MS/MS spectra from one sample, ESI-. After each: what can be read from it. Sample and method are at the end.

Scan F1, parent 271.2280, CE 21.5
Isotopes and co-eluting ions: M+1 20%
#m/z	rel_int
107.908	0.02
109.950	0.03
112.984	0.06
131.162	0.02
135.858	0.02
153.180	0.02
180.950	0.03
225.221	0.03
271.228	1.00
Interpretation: Tentative composition C16H31O3-. RT = 1394 s

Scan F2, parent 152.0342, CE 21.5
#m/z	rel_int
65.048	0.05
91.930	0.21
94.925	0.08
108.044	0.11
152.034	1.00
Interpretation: Likely inorganic or metal-containing ion. A better scan would help confirm this. RT = 1393 s

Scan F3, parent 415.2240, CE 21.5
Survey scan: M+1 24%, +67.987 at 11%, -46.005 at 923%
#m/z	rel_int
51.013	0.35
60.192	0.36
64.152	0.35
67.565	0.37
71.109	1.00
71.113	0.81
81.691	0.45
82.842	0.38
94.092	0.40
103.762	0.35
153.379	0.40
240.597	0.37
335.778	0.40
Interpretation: Tentative composition C23H31N2O5-. Another ion of the same compound would help confirm this. Much of the strong signal is not assigned to this ion. RT = 1394 s

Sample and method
Species: Solanum lycopersicum
MS platform: Thermo Q Exactive Plus Orbitrap
Preparation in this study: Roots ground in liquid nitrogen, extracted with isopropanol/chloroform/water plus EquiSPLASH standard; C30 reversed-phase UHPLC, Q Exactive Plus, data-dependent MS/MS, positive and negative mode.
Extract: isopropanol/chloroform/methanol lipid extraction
Method: C30 reversed phase, negative mode
Treatment: hypoxia (48 h waterlogging)
Strain: Moneymaker
Material: roots
Dataset: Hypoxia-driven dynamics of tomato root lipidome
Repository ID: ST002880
